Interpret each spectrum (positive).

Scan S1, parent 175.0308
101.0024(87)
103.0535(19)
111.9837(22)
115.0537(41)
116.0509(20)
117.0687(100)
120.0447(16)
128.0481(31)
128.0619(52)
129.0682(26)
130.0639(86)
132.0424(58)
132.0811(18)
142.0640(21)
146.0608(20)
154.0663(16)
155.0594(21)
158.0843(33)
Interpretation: Small ions: 128.0481 C9H6N+, 115.0537 C9H7+. No formula scored well. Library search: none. Retention time: 104 s.

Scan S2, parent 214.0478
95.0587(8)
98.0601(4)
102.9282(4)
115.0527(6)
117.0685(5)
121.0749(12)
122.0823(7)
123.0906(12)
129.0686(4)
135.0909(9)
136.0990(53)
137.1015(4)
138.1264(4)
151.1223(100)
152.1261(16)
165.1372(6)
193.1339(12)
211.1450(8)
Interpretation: Small ions: 135.0909 C8H11N2+, 115.0527 C9H7+, 95.0587 C5H7N2+. No formula scored well. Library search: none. Retention time: 109 s.

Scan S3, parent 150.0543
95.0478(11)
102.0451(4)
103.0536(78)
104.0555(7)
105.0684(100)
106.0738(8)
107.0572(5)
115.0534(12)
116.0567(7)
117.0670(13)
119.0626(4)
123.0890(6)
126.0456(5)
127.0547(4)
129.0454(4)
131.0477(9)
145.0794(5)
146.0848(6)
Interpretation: Ion formula probably C8H8NO2+. This scan alone may not settle the call. Much of the strong signal is not assigned to this ion. Retention time: 110 s.

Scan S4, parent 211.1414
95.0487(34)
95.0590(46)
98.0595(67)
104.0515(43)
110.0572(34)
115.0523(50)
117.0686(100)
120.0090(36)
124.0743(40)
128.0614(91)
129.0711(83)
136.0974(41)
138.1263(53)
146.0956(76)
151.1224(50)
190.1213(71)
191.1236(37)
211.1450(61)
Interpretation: Small ions: 138.1263 C9H16N+, 95.0590 C5H7N2+. No formula scored well. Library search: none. Retention time: 116 s.

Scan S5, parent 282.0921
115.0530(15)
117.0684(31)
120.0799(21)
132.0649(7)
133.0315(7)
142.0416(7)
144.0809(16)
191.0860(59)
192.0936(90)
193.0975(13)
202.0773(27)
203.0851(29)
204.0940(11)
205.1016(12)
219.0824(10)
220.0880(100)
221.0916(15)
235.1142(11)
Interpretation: Reads as calcium adduct ion (CaC16H18O2+). Confidence 0.50. Retention time: 120 s.

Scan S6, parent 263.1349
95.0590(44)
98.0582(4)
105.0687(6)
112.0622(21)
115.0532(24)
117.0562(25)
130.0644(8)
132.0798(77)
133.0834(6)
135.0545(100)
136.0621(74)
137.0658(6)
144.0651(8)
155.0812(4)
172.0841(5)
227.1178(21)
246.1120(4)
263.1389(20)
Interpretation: Small ions: 105.0687 C8H9+, 95.0590 C5H7N2+. Candidate ion formulas, none certain: C9H19N4O5+, score 0.47. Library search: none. Retention time: 141 s.

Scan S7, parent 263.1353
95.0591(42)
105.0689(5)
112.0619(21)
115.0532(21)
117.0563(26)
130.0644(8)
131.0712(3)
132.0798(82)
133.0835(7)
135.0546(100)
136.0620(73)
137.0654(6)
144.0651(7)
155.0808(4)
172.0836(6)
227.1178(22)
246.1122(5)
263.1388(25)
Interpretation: Small ions: 95.0591 C5H7N2+. No formula scored well. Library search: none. Retention time: 162 s.

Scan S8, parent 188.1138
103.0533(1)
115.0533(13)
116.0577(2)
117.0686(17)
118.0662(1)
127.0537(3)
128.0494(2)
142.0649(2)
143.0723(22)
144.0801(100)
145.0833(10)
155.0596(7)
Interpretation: No formula scored well. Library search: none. Retention time: 164 s.

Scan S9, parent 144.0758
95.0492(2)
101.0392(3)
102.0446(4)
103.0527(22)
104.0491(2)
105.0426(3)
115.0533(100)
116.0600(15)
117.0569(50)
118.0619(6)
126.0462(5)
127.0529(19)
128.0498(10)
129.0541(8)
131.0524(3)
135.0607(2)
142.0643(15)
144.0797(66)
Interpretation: Small ions: 129.0541 C6H9O3+. No formula scored well. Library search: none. Retention time: 165 s.

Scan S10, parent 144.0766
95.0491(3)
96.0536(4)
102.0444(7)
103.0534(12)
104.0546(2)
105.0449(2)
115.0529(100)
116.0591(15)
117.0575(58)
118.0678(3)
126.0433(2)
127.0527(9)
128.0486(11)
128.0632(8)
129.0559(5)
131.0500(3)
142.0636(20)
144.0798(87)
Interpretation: No formula scored well. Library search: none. Retention time: 187 s.

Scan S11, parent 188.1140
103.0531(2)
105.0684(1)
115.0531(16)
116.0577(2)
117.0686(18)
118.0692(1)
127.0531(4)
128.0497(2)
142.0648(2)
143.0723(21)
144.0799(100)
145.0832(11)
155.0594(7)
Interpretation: No formula scored well. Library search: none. Retention time: 187 s.

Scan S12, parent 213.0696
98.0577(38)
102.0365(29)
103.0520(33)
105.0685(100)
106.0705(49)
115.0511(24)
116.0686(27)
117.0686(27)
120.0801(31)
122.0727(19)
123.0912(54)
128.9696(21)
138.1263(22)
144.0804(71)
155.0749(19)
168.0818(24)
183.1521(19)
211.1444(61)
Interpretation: Small ions: 123.0912 C7H11N2+, 120.0801 C8H10N+, 117.0686 C9H9+, 105.0685 C8H9+. Commonly read as 120.0801 (phenylalanine immonium), though other structures fit. No formula scored well. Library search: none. Retention time: 188 s.

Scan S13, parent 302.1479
105.0689(2)
110.0703(6) C5H8N3+ loss of C11H12O3
113.0696(5) C5H9N2O+ loss of C11H11NO2
115.0527(3)
117.0693(8) C9H9+ loss of C7H11N3O3
117.9340(3)
118.0850(3)
132.0645(7) C5H10NO3+ loss of C11H10N2
134.0805(2)
143.0738(4)
144.0801(100)
145.0837(9)
155.0601(2)
159.0764(34)
160.0796(4)
161.0917(7)
171.0764(2)
302.1498(11) precursor
Interpretation: Ion formula probably C16H20N3O3+. This scan alone may not settle the call. Confidence 0.68. Retention time: 192 s.
Possible structures for C16H19N3O3 [M+H]+ (probability): prolyltryptophan, O=C(O)C(Cc1c[nH]c2ccccc12)NC(=O)C1CCCN1 (16%); not listed (84%)

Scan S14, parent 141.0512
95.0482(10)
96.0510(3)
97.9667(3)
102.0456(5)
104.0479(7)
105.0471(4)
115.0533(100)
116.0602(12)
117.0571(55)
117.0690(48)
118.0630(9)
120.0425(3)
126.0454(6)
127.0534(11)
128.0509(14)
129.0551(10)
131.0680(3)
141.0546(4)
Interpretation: No formula scored well. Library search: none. Retention time: 210 s.

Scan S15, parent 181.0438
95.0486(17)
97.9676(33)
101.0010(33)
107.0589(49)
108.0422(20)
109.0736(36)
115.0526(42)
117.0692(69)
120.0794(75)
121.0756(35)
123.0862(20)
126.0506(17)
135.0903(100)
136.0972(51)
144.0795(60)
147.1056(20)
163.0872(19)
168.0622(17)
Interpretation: Small ions: 95.0486 C6H7O+. No formula scored well. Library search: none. Retention time: 211 s.

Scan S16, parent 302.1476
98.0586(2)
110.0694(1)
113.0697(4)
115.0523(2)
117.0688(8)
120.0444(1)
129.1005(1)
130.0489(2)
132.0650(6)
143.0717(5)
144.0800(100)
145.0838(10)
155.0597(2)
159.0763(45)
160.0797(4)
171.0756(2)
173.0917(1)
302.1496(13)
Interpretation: Small ions: 132.0650 C5H10NO3+, 117.0688 C9H9+. Candidate ion formulas, none certain: C12H26NNaO4P+, score 0.12. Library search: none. Retention time: 214 s.

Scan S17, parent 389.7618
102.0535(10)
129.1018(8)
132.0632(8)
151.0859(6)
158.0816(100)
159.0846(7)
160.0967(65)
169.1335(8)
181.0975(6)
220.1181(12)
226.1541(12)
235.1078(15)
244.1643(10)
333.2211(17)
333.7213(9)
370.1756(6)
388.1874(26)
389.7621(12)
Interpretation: Small ions: 102.0535 C4H8NO2+. No formula scored well. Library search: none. Retention time: 227 s.

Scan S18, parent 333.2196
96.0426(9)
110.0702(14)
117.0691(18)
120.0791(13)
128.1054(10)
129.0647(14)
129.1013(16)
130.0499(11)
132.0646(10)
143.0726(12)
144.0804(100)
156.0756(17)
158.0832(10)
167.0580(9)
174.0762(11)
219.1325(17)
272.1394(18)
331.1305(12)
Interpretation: Small ions: 132.0646 C5H10NO3+, 129.0647 C5H9N2O2+, 120.0791 C8H10N+, 117.0691 C9H9+, 110.0702 C5H8N3+. No formula scored well. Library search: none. Retention time: 228 s.

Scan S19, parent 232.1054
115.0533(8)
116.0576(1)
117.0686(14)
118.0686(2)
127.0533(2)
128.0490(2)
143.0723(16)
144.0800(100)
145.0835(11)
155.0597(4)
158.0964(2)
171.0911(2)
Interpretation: Small ions: 117.0686 C9H9+, 115.0533 C9H7+. No formula scored well. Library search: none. Retention time: 232 s.

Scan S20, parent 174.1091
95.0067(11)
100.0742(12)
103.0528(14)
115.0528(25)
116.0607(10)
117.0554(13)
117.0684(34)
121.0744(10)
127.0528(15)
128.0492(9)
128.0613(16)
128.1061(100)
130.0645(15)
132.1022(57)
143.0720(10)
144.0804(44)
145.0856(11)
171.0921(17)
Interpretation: No formula scored well. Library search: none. Retention time: 236 s.

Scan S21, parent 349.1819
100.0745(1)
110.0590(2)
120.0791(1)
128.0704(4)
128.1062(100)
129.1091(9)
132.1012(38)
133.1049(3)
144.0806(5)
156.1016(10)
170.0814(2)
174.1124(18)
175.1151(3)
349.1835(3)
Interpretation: Small ions: 132.1012 C6H14NO2+, 128.1062 C7H14NO+. No formula scored well. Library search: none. Retention time: 238 s.

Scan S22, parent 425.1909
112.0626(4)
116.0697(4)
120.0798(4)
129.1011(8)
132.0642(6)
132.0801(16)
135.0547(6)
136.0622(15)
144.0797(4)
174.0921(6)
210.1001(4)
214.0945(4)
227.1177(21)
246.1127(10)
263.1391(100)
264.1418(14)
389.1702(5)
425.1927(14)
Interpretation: Precursor loses C6H10O5 to 263.1391. Small ions: 132.0801 C9H10N+, 132.0642 C5H10NO3+. No formula scored well. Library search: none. Retention time: 241 s.

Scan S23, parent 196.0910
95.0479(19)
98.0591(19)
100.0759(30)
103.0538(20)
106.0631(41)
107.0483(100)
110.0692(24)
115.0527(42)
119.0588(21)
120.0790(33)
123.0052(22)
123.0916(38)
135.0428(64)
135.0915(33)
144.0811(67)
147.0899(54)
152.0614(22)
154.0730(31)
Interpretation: Small ions: 103.0538 C8H7+. No formula scored well. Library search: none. Retention time: 242 s.

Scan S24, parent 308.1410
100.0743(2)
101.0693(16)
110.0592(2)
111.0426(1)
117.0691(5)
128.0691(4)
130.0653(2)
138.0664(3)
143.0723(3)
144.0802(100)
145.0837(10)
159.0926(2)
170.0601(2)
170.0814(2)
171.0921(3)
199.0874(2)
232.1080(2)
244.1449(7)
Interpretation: Candidate ion formulas, none certain: C15H22N3O2S+, score 0.53. The first would be C15H21N3O2S as [M+H]+. If C15H22N3O2S+: fragments: 128.0691 C6H10NO2+, 117.0691 C9H9+, 101.0693 C4H9N2O+. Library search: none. Retention time: 244 s.

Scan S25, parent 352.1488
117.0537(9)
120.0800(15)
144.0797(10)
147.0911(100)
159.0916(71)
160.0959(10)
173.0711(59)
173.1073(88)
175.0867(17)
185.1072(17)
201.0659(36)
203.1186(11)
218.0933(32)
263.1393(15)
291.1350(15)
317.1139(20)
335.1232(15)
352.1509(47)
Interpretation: Small ions: 120.0800 C8H10N+, 117.0537 C5H9O3+. Commonly read as 120.0800 (phenylalanine immonium), though other structures fit. No formula scored well. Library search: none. Retention time: 246 s.

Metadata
Species: Photorhabdus or Xenorhabdus
Instrument: impact
Preparation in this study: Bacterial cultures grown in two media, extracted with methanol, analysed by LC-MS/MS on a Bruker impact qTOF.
Material: bacterial culture extract
Extract: methanol
Method: Bruker impact qTOF LC-MS/MS
Dataset: PhotoXeno Thai screen
Tags: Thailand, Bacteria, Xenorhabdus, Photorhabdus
